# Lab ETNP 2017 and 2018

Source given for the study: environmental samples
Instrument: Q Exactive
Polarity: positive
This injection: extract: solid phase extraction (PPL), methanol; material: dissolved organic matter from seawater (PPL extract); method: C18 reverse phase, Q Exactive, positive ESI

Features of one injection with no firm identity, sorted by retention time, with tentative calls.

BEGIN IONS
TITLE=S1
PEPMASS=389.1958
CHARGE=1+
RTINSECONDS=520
119.0856 9 C9H11+
283.1706 10
311.1650 11 C20H23O3+ (loss of C2H6O3)
325.1814 15
329.1744 9 C20H25O4+ (loss of C2H4O2)
343.1915 12 C21H27O4+ (loss of CH2O2)
353.1761 9 C22H25O4+ (loss of 2 H2O)
371.1859 27 C22H27O5+ (loss of H2O)
371.2262 10
389.1958 100 precursor
END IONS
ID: Likely formula C22H28O6 ([M+H]+, ion C22H29O6+).
Structure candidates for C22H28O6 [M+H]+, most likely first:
- 45% Quassin, COC1=CC(C)C2CC3OC(=O)CC4C(C)=C(OC)C(=O)C(C2(C)C1=O)C34C
- 7% COC1=CC(C)C2CC3OC(=O)C=C4C(C)C5OCOC5C(C43C)C2(C)C1=O
- 48% other

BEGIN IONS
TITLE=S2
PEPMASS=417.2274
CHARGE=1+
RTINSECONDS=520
119.0856 64 C9H11+
121.1012 80 C9H13+
145.1007 60 C11H13+
240.2328 49
325.2180 49
353.2126 62 C23H29O3+ (loss of CH2O2 + H2O)
371.2222 76 C23H31O4+ (loss of CH2O2)
381.2082 92
399.2183 65 C24H31O5+ (loss of H2O)
417.2282 100 precursor
END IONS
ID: Likely formula C24H32O6 ([M+H]+, ion C24H33O6+).
Structure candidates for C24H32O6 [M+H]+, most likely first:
- 26% Asperterpene F, C=C1CC2C3(C)CCC(=O)C(C)(C)C3C(=O)C(O)C2(C)C2C(=O)OC(C)C(=O)C12C
- 19% Okilactomycin, C=C1C(=O)C2(C)C(=O)OC34CC(C)C(C(=O)O)=CC3CCCC(C)CC(C)C1OC24
- 9% Atranone C, CC1=CCC2=C(C(C)C)CC(=O)OC2(C)CCC(C)=C2OC(=O)C3C2C1OC3(C)O
- 4% Peniscmeroterpenoid E, C=C(C)C1=CCC2(C)C3C(=O)OC4OC(C)C(=O)C(C)(CC2C1(C)CCC(=O)O)C43
- 42% other

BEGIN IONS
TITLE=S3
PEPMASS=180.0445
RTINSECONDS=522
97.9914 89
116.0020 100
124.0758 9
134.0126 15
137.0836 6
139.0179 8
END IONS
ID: Reads as calcium adduct ion (CaC6H10N3O+).
